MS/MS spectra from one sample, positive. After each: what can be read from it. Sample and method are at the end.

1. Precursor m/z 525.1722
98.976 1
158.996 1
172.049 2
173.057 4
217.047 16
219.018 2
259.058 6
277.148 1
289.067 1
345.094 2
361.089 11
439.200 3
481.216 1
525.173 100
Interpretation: Tentative composition C26H30NaO10+. Estimated probability 0.57. RT 4.3 min.
Fragment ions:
  525.173: C26H30NaO10+ (precursor)
  361.089: C16H18NaO8+
  345.094: C16H18NaO7+
  259.058: C12H12NaO5+
  217.047: C10H10NaO4+
  173.057: C9H10NaO2+
  172.049: C9H9NaO2+•

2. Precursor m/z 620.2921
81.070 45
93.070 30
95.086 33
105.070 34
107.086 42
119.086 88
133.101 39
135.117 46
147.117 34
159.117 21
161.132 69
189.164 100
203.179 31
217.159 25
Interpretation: Likely formula C28H42O14 ([M+NH4]+, ion C28H46NO14+). Estimated probability 0.85. RT 4.5 min.
Fragment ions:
  217.159: C15H21O+
  203.179: C15H23+
  189.164: C14H21+
  161.132: C12H17+
  159.117: C12H15+
  147.117: C11H15+
  135.117: C10H15+
  133.101: C10H13+
  119.086: C9H11+
  107.086: C8H11+
  105.070: C8H9+
  95.086: C7H11+
  93.070: C7H9+
  81.070: C6H9+

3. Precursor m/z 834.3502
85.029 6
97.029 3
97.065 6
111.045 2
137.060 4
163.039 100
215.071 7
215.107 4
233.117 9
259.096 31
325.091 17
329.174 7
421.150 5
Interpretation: Tentative composition C41H56NO17+. Estimated probability 0.66. RT 4.5 min.
Fragment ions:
  421.150: C21H25O9+
  325.091: C15H17O8+
  259.096: C15H15O4+
  233.117: C14H17O3+
  215.071: C13H11O3+
  163.039: C9H7O3+
  97.065: C6H9O+
  85.029: C4H5O2+

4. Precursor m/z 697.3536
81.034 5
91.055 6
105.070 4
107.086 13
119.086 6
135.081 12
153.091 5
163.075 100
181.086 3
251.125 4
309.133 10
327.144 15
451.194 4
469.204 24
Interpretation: Candidate ion formulas, none certain: C34H53N2O13+, score 0.32. Fragments with one fitting formula: 135.081 C9H11O+, 119.086 C9H11+, 107.086 C8H11+, 91.055 C7H7+. RT 4.2 min.

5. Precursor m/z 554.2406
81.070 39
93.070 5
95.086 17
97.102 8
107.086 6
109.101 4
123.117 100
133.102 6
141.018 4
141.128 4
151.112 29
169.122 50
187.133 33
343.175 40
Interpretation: Candidate ion formulas, none certain: C27H40NO9S+, score 0.28. Fragments with one fitting formula: 169.122 C10H17O2+, 151.112 C10H15O+, 133.102 C10H13+, 123.117 C9H15+, 107.086 C8H11+, 97.102 C7H13+, 95.086 C7H11+, 93.070 C7H9+, 81.070 C6H9+. RT 4.5 min.

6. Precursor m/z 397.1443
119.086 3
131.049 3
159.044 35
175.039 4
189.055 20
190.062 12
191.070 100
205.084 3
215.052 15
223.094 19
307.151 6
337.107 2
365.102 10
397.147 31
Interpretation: Candidate ion formulas, none certain: C21H26NaO4S+, score 0.11. RT 4.2 min.

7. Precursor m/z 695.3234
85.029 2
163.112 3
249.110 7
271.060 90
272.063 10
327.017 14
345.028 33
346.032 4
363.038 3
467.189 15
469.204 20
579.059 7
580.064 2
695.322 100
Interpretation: Likely formula C33H52O14 ([M+Na]+, ion C33H52NaO14+). Another ion of the same compound would help confirm this. Estimated probability 0.73. RT 4.4 min.
Fragment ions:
  695.322: C33H52NaO14+ (precursor)
  469.204: C21H34NaO10+
  467.189: C21H32NaO10+
  345.028: C7H14NaO14+
  327.017: C7H12NaO13+
  271.060: C15H11O5+
  249.110: C12H18NaO4+

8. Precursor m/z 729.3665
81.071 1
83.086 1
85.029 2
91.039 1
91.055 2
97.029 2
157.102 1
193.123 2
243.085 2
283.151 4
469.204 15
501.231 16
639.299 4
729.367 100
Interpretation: Tentative composition C34H58NaO15+. Estimated probability 0.77. RT 4.2 min.
Fragment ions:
  729.367: C34H58NaO15+ (precursor)
  639.299: C30H48NaO13+
  501.231: C22H38NaO11+
  469.204: C21H34NaO10+
  283.151: C13H24NaO5+
  243.085: C9H16NaO6+
  193.123: C12H17O2+
  157.102: C12H13+
  97.029: C5H5O2+
  91.055: C7H7+
  91.039: C3H7O3+
  85.029: C4H5O2+
  83.086: C6H11+
  81.071: C6H9+

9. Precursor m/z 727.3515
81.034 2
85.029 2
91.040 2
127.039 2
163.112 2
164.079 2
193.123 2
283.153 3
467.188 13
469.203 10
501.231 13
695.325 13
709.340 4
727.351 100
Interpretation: Neutral losses: CH4O to 695.325. Fragments with one fitting formula: 163.112 C11H15O+, 127.039 C6H7O3+. RT 4.4 min.

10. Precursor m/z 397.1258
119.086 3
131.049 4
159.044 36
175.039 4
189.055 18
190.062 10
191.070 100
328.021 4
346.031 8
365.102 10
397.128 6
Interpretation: Candidate ion formulas, none certain: C20H22NaO7+, score 0.87. If right, neutral C20H22O7, [M+Na]+. Under C20H22NaO7+: fragments: 191.070 C11H11O3+, 189.055 C11H9O3+, 175.039 C10H7O3+, 159.044 C10H7O2+. RT 4.4 min.

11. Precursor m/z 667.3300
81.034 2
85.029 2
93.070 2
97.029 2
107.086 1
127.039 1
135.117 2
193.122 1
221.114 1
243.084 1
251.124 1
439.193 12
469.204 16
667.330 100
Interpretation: Likely formula C32H52O13 ([M+Na]+, ion C32H52NaO13+). Estimated probability 0.80. RT 4.5 min.
Fragment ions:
  667.330: C32H52NaO13+ (precursor)
  469.204: C21H34NaO10+
  439.193: C20H32NaO9+
  243.084: C9H16NaO6+
  193.122: C12H17O2+
  135.117: C10H15+
  127.039: C6H7O3+
  107.086: C8H11+
  97.029: C5H5O2+
  93.070: C7H9+
  85.029: C4H5O2+
  81.034: C5H5O+

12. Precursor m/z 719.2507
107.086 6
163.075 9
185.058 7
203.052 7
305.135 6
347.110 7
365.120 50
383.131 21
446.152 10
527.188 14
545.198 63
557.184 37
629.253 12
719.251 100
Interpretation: Likely formula C33H44O16 ([M+Na]+, ion C33H44NaO16+). Estimated probability 0.85. RT 4.3 min.
Fragment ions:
  719.251: C33H44NaO16+ (precursor)
  557.184: C23H34NaO14+
  545.198: C26H34NaO11+
  527.188: C26H32NaO10+
  365.120: C16H22NaO8+
  347.110: C16H20NaO7+
  305.135: C15H22NaO5+
  185.058: C10H10NaO2+
  163.075: C10H11O2+
  107.086: C8H11+

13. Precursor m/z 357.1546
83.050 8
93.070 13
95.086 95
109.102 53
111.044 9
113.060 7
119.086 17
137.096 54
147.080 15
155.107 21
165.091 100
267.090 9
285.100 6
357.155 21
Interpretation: Tentative composition C17H25O8+. Another ion of the same compound would help confirm this. Estimated probability 0.88. RT 4.2 min.
Fragment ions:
  357.155: C17H25O8+ (precursor)
  165.091: C10H13O2+
  155.107: C9H15O2+
  147.080: C10H11O+
  137.096: C9H13O+
  119.086: C9H11+
  113.060: C6H9O2+
  111.044: C6H7O2+
  109.102: C8H13+
  95.086: C7H11+
  93.070: C7H9+
  83.050: C5H7O+

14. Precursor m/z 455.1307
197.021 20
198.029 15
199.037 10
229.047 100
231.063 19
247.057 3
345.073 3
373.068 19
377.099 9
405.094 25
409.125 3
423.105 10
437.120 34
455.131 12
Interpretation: Tentative composition C22H24NaO9+. Estimated probability 0.66. RT 4.4 min.
Fragment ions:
  455.131: C22H24NaO9+ (precursor)
  437.120: C22H22NaO8+
  423.105: C21H20NaO8+
  377.099: C20H18NaO6+
  231.063: C11H12NaO4+
  229.047: C11H10NaO4+
  199.037: C10H8NaO3+
  198.029: C10H7NaO3+•
  197.021: C10H6NaO3+

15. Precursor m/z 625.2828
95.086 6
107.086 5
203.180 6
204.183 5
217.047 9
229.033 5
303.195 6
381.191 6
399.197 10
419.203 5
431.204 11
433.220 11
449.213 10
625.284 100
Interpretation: Tentative composition C29H46NaO13+. Estimated probability 0.59. RT 4.2 min.
Fragment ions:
  625.284: C29H46NaO13+ (precursor)
  433.220: C22H34NaO7+
  431.204: C22H32NaO7+
  381.191: C20H29O7+
  303.195: C19H27O3+
  229.033: C7H10NaO7+
  217.047: C10H10NaO4+
  203.180: C15H23+
  107.086: C8H11+
  95.086: C7H11+

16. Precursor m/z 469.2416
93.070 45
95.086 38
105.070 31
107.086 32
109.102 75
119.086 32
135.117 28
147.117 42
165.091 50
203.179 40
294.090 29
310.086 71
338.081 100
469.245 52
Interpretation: Fragments with one fitting formula: 147.117 C11H15+, 135.117 C10H15+, 119.086 C9H11+, 109.102 C8H13+, 107.086 C8H11+, 105.070 C8H9+, 95.086 C7H11+, 93.070 C7H9+. RT 4.2 min.

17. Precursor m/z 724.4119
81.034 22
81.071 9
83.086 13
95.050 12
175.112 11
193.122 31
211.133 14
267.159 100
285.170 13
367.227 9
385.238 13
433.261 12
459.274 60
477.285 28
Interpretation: Tentative composition C34H62NO15+. Another ion of the same compound would help confirm this. Estimated probability 0.76. RT 4.2 min.
Fragment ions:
  385.238: C24H33O4+
  367.227: C24H31O3+
  285.170: C15H25O5+
  267.159: C15H23O4+
  211.133: C12H19O3+
  193.122: C12H17O2+
  175.112: C12H15O+
  95.050: C6H7O+
  83.086: C6H11+
  81.071: C6H9+
  81.034: C5H5O+

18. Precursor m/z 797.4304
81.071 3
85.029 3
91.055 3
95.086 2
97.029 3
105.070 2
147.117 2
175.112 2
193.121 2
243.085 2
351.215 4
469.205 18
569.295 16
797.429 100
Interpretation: Fragments with one fitting formula: 147.117 C11H15+, 105.070 C8H9+, 97.029 C5H5O2+, 95.086 C7H11+, 85.029 C4H5O2+. RT 4.4 min.

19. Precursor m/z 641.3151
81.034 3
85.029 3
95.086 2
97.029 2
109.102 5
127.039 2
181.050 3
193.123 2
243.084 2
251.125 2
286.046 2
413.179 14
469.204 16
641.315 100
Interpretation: Fragments with one fitting formula: 127.039 C6H7O3+, 109.102 C8H13+, 97.029 C5H5O2+, 95.086 C7H11+, 85.029 C4H5O2+. RT 4.3 min.

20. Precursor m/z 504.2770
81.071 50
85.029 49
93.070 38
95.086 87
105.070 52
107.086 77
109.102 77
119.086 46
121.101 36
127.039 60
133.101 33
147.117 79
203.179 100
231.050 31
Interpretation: Candidate ion formulas, none certain: C28H42NO5S+, score 0.26. Fragments with one fitting formula: 147.117 C11H15+, 133.101 C10H13+, 127.039 C6H7O3+, 121.101 C9H13+, 119.086 C9H11+, 109.102 C8H13+, 107.086 C8H11+, 105.070 C8H9+, 95.086 C7H11+, 93.070 C7H9+, 85.029 C4H5O2+, 81.071 C6H9+. RT 4.4 min.

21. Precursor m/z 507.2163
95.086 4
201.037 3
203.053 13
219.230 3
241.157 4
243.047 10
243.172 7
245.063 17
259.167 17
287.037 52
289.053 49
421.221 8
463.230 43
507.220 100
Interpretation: Fragments with one fitting formula: 95.086 C7H11+. RT 4.4 min.

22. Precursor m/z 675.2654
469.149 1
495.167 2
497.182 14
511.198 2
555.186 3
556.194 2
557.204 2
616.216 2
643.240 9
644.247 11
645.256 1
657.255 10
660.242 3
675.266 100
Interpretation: Tentative composition C35H39N4O10+. Class: Tetrapyrroles and derivatives. This scan alone may not settle the call. Estimated probability 0.72. RT 4.4 min.
Fragment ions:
  675.266: C35H39N4O10+ (precursor)
  660.242: C34H36N4O10+•
  657.255: C35H37N4O9+
  645.256: C34H37N4O9+
  644.247: C34H36N4O9+•
  643.240: C34H35N4O9+
  616.216: C32H32N4O9+•
  557.204: C30H29N4O7+
  556.194: C27H30N3O10+
  555.186: C27H29N3O10+•

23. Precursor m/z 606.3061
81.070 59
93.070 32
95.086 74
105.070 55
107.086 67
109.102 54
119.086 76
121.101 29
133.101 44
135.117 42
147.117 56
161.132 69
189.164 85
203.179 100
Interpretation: Candidate ion formulas, none certain: C35H44NO8+, score 0.70. If right, neutral C35H43NO8, [M+H]+. Under C35H44NO8+: main product ions: 203.179 C15H23+, 189.164 C14H21+, 161.132 C12H17+, 147.117 C11H15+, 135.117 C10H15+, 133.101 C10H13+, 121.101 C9H13+, 119.086 C9H11+, 109.102 C8H13+, 107.086 C8H11+, 105.070 C8H9+, 95.086 C7H11+, 93.070 C7H9+, 81.070 C6H9+. RT 4.4 min.

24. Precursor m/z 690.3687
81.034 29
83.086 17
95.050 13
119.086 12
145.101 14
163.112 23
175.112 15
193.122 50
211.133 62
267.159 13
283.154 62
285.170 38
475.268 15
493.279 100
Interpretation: A weak lead: MGDG 24:5;O4, C33H52O14, [M+NH4]+. Estimated probability 0.51. RT 4.4 min.
Fragment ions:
  493.279: C27H41O8+
  285.170: C15H25O5+
  283.154: C15H23O5+
  267.159: C15H23O4+
  211.133: C12H19O3+
  193.122: C12H17O2+
  175.112: C12H15O+
  163.112: C11H15O+
  145.101: C11H13+
  119.086: C9H11+
  95.050: C6H7O+
  83.086: C6H11+
  81.034: C5H5O+

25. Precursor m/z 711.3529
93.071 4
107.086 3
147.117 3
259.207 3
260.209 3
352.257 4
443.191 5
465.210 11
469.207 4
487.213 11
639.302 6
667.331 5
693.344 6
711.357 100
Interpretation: Neutral losses: H2O to 693.344. Fragments with one fitting formula: 147.117 C11H15+, 107.086 C8H11+, 93.071 C7H9+. RT 4.5 min.

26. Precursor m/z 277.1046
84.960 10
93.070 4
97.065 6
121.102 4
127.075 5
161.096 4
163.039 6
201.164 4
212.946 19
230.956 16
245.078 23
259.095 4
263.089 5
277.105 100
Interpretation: Tentative composition C13H18NaO5+. Estimated probability 0.80. RT 4.5 min.
Fragment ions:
  277.105: C13H18NaO5+ (precursor)
  263.089: C12H16NaO5+
  259.095: C13H16NaO4+
  245.078: C12H14NaO4+
  163.039: C9H7O3+
  161.096: C11H13O+
  127.075: C7H11O2+
  121.102: C9H13+
  97.065: C6H9O+
  93.070: C7H9+

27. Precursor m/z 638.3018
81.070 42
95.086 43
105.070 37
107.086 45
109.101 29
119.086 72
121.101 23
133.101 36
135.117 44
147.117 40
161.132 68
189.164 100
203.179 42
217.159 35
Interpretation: Likely formula C28H44O15 ([M+NH4]+, ion C28H48NO15+). Estimated probability 0.74. RT 4.2 min.
Fragment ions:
  217.159: C15H21O+
  203.179: C15H23+
  189.164: C14H21+
  161.132: C12H17+
  147.117: C11H15+
  135.117: C10H15+
  133.101: C10H13+
  121.101: C9H13+
  119.086: C9H11+
  109.101: C8H13+
  107.086: C8H11+
  105.070: C8H9+
  95.086: C7H11+
  81.070: C6H9+

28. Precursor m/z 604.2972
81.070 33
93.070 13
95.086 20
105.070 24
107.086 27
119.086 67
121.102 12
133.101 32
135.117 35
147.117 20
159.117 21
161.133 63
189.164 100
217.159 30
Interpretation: Tentative composition C28H46NO13+. Another ion of the same compound would help confirm this. Estimated probability 0.61. RT 4.6 min.
Fragment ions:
  217.159: C15H21O+
  189.164: C14H21+
  161.133: C12H17+
  159.117: C12H15+
  147.117: C11H15+
  135.117: C10H15+
  133.101: C10H13+
  121.102: C9H13+
  119.086: C9H11+
  107.086: C8H11+
  105.070: C8H9+
  95.086: C7H11+
  93.070: C7H9+
  81.070: C6H9+

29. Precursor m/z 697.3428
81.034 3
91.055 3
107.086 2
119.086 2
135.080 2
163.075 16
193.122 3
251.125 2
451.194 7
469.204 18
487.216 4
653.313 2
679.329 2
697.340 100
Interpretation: Tentative composition C33H54NaO14+. Another ion of the same compound would help confirm this. Estimated probability 0.55. RT 4.3 min.
Fragment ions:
  697.340: C33H54NaO14+ (precursor)
  487.216: C21H36NaO11+
  469.204: C21H34NaO10+
  451.194: C21H32NaO9+
  251.125: C12H20NaO4+
  193.122: C12H17O2+
  163.075: C10H11O2+
  135.080: C9H11O+
  119.086: C9H11+
  107.086: C8H11+
  91.055: C7H7+
  81.034: C5H5O+

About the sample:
Sample origin: Stachytarpheta cayennensis
Mass spectrometer: Q Exactive
Preparation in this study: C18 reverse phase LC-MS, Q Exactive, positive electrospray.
Sample: extract: methanol-water (4:1); latitude and longitude as deposited: 21.63 N, 158.05 W; method: C18 reverse phase, positive mode, Q Exactive; material: plant
Data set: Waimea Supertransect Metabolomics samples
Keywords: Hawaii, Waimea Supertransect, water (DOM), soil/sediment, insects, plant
